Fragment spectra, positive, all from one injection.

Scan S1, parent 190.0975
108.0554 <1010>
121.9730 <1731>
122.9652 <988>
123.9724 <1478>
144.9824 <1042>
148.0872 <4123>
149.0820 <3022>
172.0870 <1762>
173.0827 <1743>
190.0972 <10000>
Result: C10H12N3O+; most likely C10H11N3O as [M+H]+. No structure assigned. Observed at 8.9 min.

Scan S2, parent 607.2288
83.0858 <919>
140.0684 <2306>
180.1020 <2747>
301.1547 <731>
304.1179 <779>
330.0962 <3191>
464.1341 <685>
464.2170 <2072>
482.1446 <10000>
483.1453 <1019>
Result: Small ions: 83.0858 C6H11+. Observed at 4.4 min.

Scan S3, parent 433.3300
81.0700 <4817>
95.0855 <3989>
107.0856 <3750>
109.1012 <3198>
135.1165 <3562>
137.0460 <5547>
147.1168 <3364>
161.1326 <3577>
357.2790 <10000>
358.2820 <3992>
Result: Tentative composition C27H45O4+. This ion alone may not settle the call. (p = 0.84). Observed at 5.4 min.
Peak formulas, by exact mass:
- 81.0700: C6H9+
- 95.0855: C7H11+
- 107.0856: C8H11+
- 109.1012: C8H13+
- 135.1165: C10H15+
- 147.1168: C11H15+
- 161.1326: C12H17+
- 357.2790: C24H37O2+

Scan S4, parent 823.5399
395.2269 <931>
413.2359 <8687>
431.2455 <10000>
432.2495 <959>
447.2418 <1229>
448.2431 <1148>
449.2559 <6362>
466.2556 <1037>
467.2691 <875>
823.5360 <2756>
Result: No annotation. Observed at 5.4 min.

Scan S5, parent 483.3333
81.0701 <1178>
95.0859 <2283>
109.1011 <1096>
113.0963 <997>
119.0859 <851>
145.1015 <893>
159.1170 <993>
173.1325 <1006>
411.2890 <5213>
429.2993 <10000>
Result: C27H47O7+; most likely C27H46O7 as [M+H]+. No structure assigned. Likely class: Steroids and steroid derivatives. (p = 0.90). Observed at 4.7 min.
Peak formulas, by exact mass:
- 81.0701: C6H9+
- 95.0859: C7H11+
- 109.1011: C8H13+
- 113.0963: C7H13O+
- 119.0859: C9H11+
- 145.1015: C11H13+
- 159.1170: C12H15+
- 173.1325: C13H17+
- 411.2890: C27H39O3+
- 429.2993: C27H41O4+

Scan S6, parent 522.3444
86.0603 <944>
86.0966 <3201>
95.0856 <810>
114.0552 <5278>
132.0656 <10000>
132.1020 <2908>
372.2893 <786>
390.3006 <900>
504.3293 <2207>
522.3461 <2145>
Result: Small ions: 132.1020 C6H14NO2+, 132.0656 C5H10NO3+, 114.0552 C5H8NO2+, 95.0856 C7H11+, 86.0966 C5H12N+, 86.0603 C4H8NO+. Formula candidates: C29H48NO7+, score 0.12. Observed at 4.8 min.

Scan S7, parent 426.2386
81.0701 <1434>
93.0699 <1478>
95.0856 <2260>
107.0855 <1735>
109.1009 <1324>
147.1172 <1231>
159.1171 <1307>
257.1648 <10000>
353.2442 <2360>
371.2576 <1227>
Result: Small ions: 159.1171 C12H15+, 147.1172 C11H15+, 109.1009 C8H13+, 107.0855 C8H11+, 95.0856 C7H11+, 93.0699 C7H9+, 81.0701 C6H9+. Observed at 5.1 min.

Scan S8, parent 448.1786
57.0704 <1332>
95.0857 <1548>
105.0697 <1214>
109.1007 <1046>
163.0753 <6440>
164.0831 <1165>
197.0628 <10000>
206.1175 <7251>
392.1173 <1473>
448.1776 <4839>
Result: Neutral losses: C4H8 to 392.1173. Formula candidates: C23H30NO6S+, score 0.80. Under C23H30NO6S+: fragments: 392.1173 C19H22NO6S+, 206.1175 C12H16NO2+, 197.0628 C10H13O2S+, 163.0753 C10H11O2+, 109.1007 C8H13+, 105.0697 C8H9+, 95.0857 C7H11+, 57.0704 C4H9+. Observed at 5.6 min.

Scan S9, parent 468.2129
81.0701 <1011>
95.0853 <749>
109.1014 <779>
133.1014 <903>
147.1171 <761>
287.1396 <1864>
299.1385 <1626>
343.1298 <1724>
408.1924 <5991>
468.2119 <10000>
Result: Neutral losses: C2H4O2 to 408.1924. Formula candidates: C25H30N3O6+, score 0.86. If right, neutral C25H29N3O6, [M+H]+. Under C25H30N3O6+: assigned ions: 408.1924 C23H26N3O4+, 343.1298 C18H19N2O5+, 299.1385 C17H19N2O3+, 287.1396 C16H19N2O3+, 147.1171 C11H15+, 133.1014 C10H13+, 109.1014 C8H13+, 95.0853 C7H11+, 81.0701 C6H9+. Observed at 4.5 min.

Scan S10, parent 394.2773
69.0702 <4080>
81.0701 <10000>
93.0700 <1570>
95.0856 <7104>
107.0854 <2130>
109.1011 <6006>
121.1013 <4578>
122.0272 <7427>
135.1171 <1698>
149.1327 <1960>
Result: [M+H]+ of C23H39NO2S; best candidate, uncertain: S-geranylgeranyl-cysteine, CC(C)=CCCC(C)=CCCC(C)=CCCC(C)=CCSCC(N)C(=O)O. Likely class: Prenol lipids. (p = 0.56). Observed at 6.3 min.
Peak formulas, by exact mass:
- 69.0702: C5H9+
- 81.0701: C6H9+
- 93.0700: C7H9+
- 95.0856: C7H11+
- 107.0854: C8H11+
- 109.1011: C8H13+
- 121.1013: C9H13+
- 122.0272: C3H8NO2S+
- 135.1171: C10H15+
- 149.1327: C11H17+
Chance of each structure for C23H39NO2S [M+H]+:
- S-geranylgeranyl-cysteine, CC(C)=CCCC(C)=CCCC(C)=CCCC(C)=CCSCC(N)C(=O)O, p=0.56
- CC(C)=CCCC(C)=CCC(C=C(C)CCC=C(C)C)SCC(N)C(=O)O, p=0.06
- CC(C)=CCCC(C)=CCCC(C)=CCCC(C)=CCNC(CS)C(=O)O, p=0.05
- CC(C)=CCCC(C)=CCCC(C)=CCCC(C)=CCOC(=O)C(N)CS, p=0.03
- something else, p=0.30

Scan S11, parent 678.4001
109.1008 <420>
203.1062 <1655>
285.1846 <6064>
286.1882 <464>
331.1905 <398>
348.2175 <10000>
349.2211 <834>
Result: Tentative composition C40H56NO8+. This ion alone may not settle the call. (p = 0.67). Observed at 5.2 min.
Peak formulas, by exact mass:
- 109.1008: C8H13+
- 203.1062: C13H15O2+
- 285.1846: C19H25O2+
- 348.2175: C20H30NO4+

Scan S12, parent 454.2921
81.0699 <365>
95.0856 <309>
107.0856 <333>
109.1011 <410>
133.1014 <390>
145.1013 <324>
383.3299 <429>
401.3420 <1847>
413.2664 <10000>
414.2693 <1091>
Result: Formula candidates: C21H45NO7P+, score 0.33. Observed at 5.4 min.

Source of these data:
Organism: Rattus norvegicus
Mass spectrometer: maXis
Material: feces
Method: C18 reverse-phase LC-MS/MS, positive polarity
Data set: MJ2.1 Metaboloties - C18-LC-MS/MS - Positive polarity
